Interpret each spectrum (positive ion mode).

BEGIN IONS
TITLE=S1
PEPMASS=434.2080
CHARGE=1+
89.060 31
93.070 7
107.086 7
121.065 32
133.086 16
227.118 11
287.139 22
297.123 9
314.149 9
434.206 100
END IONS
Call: Best ion formula, uncertain: C25H28N3O4+. A better scan would help confirm this. Estimated probability 0.59. It comes off at 248 s.
Peak assignments: m/z 434.206 precursor; m/z 314.149 C17H20N3O3+; m/z 297.123 C17H17N2O3+; m/z 287.139 C16H19N2O3+; m/z 227.118 C14H15N2O+; m/z 121.065 C8H9O+; m/z 107.086 C8H11+; m/z 93.070 C7H9+

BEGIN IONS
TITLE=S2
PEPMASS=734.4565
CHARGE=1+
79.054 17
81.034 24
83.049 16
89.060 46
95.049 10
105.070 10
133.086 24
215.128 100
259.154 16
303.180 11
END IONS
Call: Best ion formula, uncertain: C33H68NO16+. Another ion of the same compound would help confirm this. Estimated probability 0.58. It comes off at 253 s.
Peak assignments: m/z 303.180 C15H27O6+; m/z 259.154 C13H23O5+; m/z 215.128 C11H19O4+; m/z 105.070 C8H9+; m/z 95.049 C6H7O+; m/z 89.060 C4H9O2+; m/z 83.049 C5H7O+; m/z 81.034 C5H5O+; m/z 79.054 C6H7+

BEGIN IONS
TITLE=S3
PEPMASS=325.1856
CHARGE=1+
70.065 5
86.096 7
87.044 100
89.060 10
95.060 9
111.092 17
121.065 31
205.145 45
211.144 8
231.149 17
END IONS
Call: Ion C14H29O8+, likely [M+H]+ of C14H28O8; structure open. A better scan would help confirm this. Estimated probability 0.91. It comes off at 158 s.
Peak assignments: m/z 121.065 C8H9O+; m/z 89.060 C4H9O2+; m/z 87.044 C4H7O2+
Chance of each structure for C14H28O8 [M+H]+: formylmethyl hexaethylene glycol, O=CCOCCOCCOCCOCCOCCOCCO 17%; CCOC(=O)COCCOCCOCCOCCOCCO 3%; not listed 80%

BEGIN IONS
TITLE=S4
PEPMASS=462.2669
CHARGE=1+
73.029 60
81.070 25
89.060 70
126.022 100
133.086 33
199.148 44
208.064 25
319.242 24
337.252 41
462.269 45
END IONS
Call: Ion C26H40NO4S+, likely [M+H-2H2O]+ of C26H43NO6S; structure open. Class: Steroids and steroid derivatives. Estimated probability 0.77. It comes off at 220 s.
Peak assignments: m/z 462.269 precursor; m/z 337.252 C24H33O+; m/z 319.242 C24H31+; m/z 208.064 C7H14NO4S+; m/z 199.148 C15H19+; m/z 126.022 C2H8NO3S+; m/z 81.070 C6H9+; m/z 73.029 C3H5O2+

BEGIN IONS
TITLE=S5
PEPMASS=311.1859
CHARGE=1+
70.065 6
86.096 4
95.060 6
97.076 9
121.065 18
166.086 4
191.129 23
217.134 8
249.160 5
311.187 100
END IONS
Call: Fragments with one fitting formula: 121.065 C8H9O+, 97.076 C5H9N2+, 95.060 C5H7N2+, 86.096 C5H12N+, 70.065 C4H8N+. Commonly read as 86.096 (leucine or isoleucine immonium), 70.065 (proline immonium), though other structures fit. It comes off at 152 s.

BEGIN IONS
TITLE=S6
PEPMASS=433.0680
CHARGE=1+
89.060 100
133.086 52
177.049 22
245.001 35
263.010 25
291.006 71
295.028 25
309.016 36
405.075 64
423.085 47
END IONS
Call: Losses from the precursor: CO to 405.075. Fragments with one fitting formula: 89.060 C4H9O2+. Commonly read as 89.060 (polyethylene glycol unit), though other structures fit. Ranked ion formulas (unconfirmed): C19H17N2O8S+ (91% of fragment height). It comes off at 104 s.

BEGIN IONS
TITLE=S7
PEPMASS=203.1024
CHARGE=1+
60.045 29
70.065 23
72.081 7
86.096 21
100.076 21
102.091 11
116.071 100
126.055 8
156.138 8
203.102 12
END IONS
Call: Tentatively Ser-Pro, NC(CO)C(=O)N1CCCC1C(=O)O or a related isomer (C8H14N2O4, [M+H]+). Class: Carboxylic acids and derivatives. Estimated probability 0.59. It comes off at 21 s.
Peak assignments: m/z 203.102 precursor; m/z 126.055 C6H8NO2+; m/z 116.071 C5H10NO2+; m/z 102.091 C5H12NO+; m/z 100.076 C5H10NO+; m/z 86.096 C5H12N+; m/z 72.081 C4H10N+; m/z 70.065 C4H8N+; m/z 60.045 C2H6NO+
Chance of each structure for C8H14N2O4 [M+H]+: Ser-Pro, NC(CO)C(=O)N1CCCC1C(=O)O 59%; not listed 41%

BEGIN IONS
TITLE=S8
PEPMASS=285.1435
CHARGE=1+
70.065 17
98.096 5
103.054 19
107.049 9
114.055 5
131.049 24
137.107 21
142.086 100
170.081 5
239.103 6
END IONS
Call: Best ion formula, uncertain: C13H21N2O5+. Class: Carboxylic acids and derivatives. Estimated probability 0.58. It comes off at 169 s.
Peak assignments: m/z 239.103 C11H15N2O4+; m/z 170.081 C8H12NO3+; m/z 142.086 C7H12NO2+; m/z 137.107 C8H13N2+; m/z 131.049 C9H7O+; m/z 114.055 C5H8NO2+; m/z 107.049 C7H7O+; m/z 103.054 C8H7+; m/z 98.096 C6H12N+; m/z 70.065 C4H8N+

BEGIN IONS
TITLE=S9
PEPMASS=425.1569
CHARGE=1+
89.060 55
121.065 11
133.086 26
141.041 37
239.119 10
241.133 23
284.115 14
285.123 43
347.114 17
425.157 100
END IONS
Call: Fragments with one fitting formula: 121.065 C8H9O+, 89.060 C4H9O2+. Commonly read as 89.060 (polyethylene glycol unit), though other structures fit. It comes off at 225 s.

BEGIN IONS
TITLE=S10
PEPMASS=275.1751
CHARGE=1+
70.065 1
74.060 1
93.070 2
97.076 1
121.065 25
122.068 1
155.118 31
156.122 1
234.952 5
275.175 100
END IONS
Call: Best ion formula, uncertain: C16H23N2O2+. Estimated probability 0.51. It comes off at 132 s.
Peak assignments: m/z 275.175 precursor; m/z 155.118 C8H15N2O+; m/z 121.065 C8H9O+; m/z 93.070 C7H9+

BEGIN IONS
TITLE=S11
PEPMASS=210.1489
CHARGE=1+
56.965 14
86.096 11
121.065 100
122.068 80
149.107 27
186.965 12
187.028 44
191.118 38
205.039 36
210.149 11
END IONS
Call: Ion C12H20NO2+, likely [M+H]+ of C12H19NO2; structure open. It comes off at 42 s.

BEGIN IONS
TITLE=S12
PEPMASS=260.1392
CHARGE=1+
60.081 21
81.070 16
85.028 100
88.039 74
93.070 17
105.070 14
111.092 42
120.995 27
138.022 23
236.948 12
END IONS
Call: Ranked ion formulas (unconfirmed): C14H18N3O2+ (83% of fragment height). Top candidate: [M+H]+ of C14H17N3O2. If C14H18N3O2+: peaks explained: 111.092 C6H11N2+, 105.070 C8H9+, 93.070 C7H9+, 88.039 C3H6NO2+, 85.028 C4H5O2+, 81.070 C6H9+, 60.081 C3H10N+. It comes off at 163 s.

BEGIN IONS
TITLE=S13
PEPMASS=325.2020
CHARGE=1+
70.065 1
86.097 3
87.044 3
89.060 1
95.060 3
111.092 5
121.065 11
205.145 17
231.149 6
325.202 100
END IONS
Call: Fragments with one fitting formula: 121.065 C8H9O+, 111.092 C6H11N2+, 95.060 C5H7N2+, 89.060 C4H9O2+, 87.044 C4H7O2+, 86.097 C5H12N+, 70.065 C4H8N+. Commonly read as 86.097 (leucine or isoleucine immonium), though other structures fit. Ranked ion formulas (unconfirmed): C19H25N4O+ (63% of fragment height). It comes off at 160 s.

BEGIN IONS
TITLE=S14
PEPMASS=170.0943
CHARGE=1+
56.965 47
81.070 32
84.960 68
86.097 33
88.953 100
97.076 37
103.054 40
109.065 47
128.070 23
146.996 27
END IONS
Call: Fragments with one fitting formula: 109.065 C7H9O+, 103.054 C8H7+, 97.076 C5H9N2+, 86.097 C5H12N+, 81.070 C6H9+. Commonly read as 86.097 (leucine or isoleucine immonium), though other structures fit. It comes off at 118 s.

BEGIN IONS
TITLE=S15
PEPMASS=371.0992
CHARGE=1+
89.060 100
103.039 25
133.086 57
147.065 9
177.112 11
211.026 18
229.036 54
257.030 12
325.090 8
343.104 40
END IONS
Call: Losses from the precursor: CO to 343.104. Fragments with one fitting formula: 103.039 C4H7O3+, 89.060 C4H9O2+. Commonly read as 89.060 (polyethylene glycol unit), though other structures fit. It comes off at 101 s.

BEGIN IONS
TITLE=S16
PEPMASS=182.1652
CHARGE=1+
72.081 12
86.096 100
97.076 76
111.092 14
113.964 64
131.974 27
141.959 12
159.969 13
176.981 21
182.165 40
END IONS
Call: Best ion formula, uncertain: C10H20N3+. Another ion of the same compound would help confirm this. Estimated probability 0.87. It comes off at 161 s.
Peak assignments: m/z 182.165 precursor; m/z 111.092 C6H11N2+; m/z 97.076 C5H9N2+; m/z 86.096 C5H12N+; m/z 72.081 C4H10N+

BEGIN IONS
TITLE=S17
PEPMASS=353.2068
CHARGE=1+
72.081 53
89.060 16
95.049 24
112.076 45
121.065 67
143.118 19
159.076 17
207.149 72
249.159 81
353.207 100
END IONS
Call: Best ion formula, uncertain: C18H29N2O5+. A better scan would help confirm this. Estimated probability 0.70. It comes off at 81 s.
Peak assignments: m/z 353.207 precursor; m/z 249.159 C14H21N2O2+; m/z 207.149 C12H19N2O+; m/z 159.076 C6H11N2O3+; m/z 143.118 C7H15N2O+; m/z 121.065 C8H9O+; m/z 112.076 C6H10NO+; m/z 95.049 C6H7O+; m/z 72.081 C4H10N+

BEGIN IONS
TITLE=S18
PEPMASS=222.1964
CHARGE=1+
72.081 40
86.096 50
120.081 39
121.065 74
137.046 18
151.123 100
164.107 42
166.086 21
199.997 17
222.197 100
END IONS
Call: Best ion formula, uncertain: C13H24N3+. The call may need more than this one scan. Estimated probability 0.79. It comes off at 52 s.
Peak assignments: m/z 222.197 precursor; m/z 151.123 C9H15N2+; m/z 120.081 C8H10N+; m/z 86.096 C5H12N+; m/z 72.081 C4H10N+

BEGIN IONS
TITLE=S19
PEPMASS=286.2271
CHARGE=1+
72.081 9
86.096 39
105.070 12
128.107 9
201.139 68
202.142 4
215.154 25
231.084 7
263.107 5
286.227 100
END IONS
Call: Best ion formula, uncertain: C18H28N3+. Estimated probability 0.81. It comes off at 197 s.
Peak assignments: m/z 286.227 precursor; m/z 215.154 C14H19N2+; m/z 201.139 C13H17N2+; m/z 105.070 C8H9+; m/z 86.096 C5H12N+; m/z 72.081 C4H10N+

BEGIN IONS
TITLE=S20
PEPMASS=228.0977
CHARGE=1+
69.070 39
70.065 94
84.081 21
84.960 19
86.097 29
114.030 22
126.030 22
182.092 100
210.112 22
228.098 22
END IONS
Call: Ion C9H14N3O4+, likely [M+H]+ of C9H13N3O4; structure open. Estimated probability 0.72. It comes off at 121 s.
Peak assignments: m/z 228.098 precursor; m/z 182.092 C8H12N3O2+; m/z 126.030 C4H4N3O2+; m/z 114.030 C3H4N3O2+; m/z 86.097 C5H12N+; m/z 84.081 C5H10N+; m/z 70.065 C4H8N+; m/z 69.070 C5H9+

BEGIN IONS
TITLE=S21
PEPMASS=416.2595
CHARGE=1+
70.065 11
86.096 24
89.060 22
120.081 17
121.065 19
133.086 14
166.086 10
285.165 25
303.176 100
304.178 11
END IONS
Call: Fragments with one fitting formula: 121.065 C8H9O+, 120.081 C8H10N+, 89.060 C4H9O2+, 86.096 C5H12N+, 70.065 C4H8N+. Commonly read as 120.081 (phenylalanine immonium), 89.060 (polyethylene glycol unit), 86.096 (leucine or isoleucine immonium), though other structures fit. It comes off at 25 s.

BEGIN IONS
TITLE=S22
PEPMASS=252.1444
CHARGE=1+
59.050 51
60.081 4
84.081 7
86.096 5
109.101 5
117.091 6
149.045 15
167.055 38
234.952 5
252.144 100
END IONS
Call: Fragments with one fitting formula: 117.091 C6H13O2+, 86.096 C5H12N+, 84.081 C5H10N+, 60.081 C3H10N+, 59.050 C3H7O+. Ranked ion formulas (unconfirmed): C11H26NOS2+ (67% of fragment height). It comes off at 174 s.

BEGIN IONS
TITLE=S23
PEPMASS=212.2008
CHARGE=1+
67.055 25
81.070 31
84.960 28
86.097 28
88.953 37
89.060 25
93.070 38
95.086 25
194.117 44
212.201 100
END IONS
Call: Best ion formula, uncertain: C13H26NO+. Estimated probability 0.54. It comes off at 257 s.
Peak assignments: m/z 212.201 precursor; m/z 95.086 C7H11+; m/z 93.070 C7H9+; m/z 86.097 C5H12N+; m/z 81.070 C6H9+; m/z 67.055 C5H7+

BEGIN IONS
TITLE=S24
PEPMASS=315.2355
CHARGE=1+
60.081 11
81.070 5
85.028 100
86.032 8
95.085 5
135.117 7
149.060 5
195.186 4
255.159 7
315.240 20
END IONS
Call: Fragments with one fitting formula: 95.085 C7H11+, 85.028 C4H5O2+, 81.070 C6H9+, 60.081 C3H10N+. Commonly read as 85.028 (the acylcarnitine marker), though other structures fit. It comes off at 280 s.

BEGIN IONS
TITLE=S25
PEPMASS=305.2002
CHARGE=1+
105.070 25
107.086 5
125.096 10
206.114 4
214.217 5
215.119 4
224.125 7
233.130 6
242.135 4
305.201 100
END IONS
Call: Composition C21H25N2+; not identified further. A better scan would help confirm this. It comes off at 283 s.

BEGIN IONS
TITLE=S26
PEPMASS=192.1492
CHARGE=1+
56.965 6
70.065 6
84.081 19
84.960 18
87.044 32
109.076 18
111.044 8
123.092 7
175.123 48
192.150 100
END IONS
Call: Ion C11H18N3+, likely [M+H]+ of C11H17N3; structure open. Estimated probability 0.83. It comes off at 57 s.
Peak assignments: m/z 192.150 precursor; m/z 175.123 C11H15N2+; m/z 123.092 C7H11N2+; m/z 109.076 C6H9N2+; m/z 84.081 C5H10N+; m/z 70.065 C4H8N+

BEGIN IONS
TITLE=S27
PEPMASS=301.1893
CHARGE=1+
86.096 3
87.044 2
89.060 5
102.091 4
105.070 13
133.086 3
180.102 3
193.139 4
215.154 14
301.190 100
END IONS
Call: Fragments with one fitting formula: 105.070 C8H9+, 102.091 C5H12NO+, 89.060 C4H9O2+, 87.044 C4H7O2+, 86.096 C5H12N+. Commonly read as 89.060 (polyethylene glycol unit), 86.096 (leucine or isoleucine immonium), though other structures fit. It comes off at 199 s.

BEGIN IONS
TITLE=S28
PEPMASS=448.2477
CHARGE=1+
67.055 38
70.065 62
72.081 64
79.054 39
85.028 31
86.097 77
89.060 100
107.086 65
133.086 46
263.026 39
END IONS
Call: Fragments with one fitting formula: 107.086 C8H11+, 89.060 C4H9O2+, 86.097 C5H12N+, 85.028 C4H5O2+, 79.054 C6H7+, 72.081 C4H10N+, 70.065 C4H8N+, 67.055 C5H7+. Commonly read as 89.060 (polyethylene glycol unit), 86.097 (leucine or isoleucine immonium), 70.065 (proline immonium), though other structures fit. Ranked ion formulas (unconfirmed): C20H38N3O6S+ (87% of fragment height). It comes off at 186 s.

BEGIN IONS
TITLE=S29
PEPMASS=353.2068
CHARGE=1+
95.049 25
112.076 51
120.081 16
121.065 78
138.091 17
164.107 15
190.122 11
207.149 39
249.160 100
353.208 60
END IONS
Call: Losses from the precursor: C6H10O4 to 207.149. Ranked ion formulas (unconfirmed): C18H29N2O5+ (94% of fragment height). If C18H29N2O5+: fragments: 249.160 C14H21N2O2+, 207.149 C12H19N2O+, 190.122 C12H16NO+, 164.107 C10H14NO+, 138.091 C8H12NO+, 121.065 C8H9O+, 120.081 C8H10N+, 112.076 C6H10NO+, 95.049 C6H7O+. It comes off at 38 s.

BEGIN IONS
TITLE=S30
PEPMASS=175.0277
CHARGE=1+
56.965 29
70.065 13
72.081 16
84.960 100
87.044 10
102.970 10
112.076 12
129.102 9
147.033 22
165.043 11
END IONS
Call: Reads as calcium adduct ion (CaC5H11O4+). Estimated probability 0.51. It comes off at 22 s.

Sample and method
Sample origin: Homo sapiens
MS platform: Q Exactive
Study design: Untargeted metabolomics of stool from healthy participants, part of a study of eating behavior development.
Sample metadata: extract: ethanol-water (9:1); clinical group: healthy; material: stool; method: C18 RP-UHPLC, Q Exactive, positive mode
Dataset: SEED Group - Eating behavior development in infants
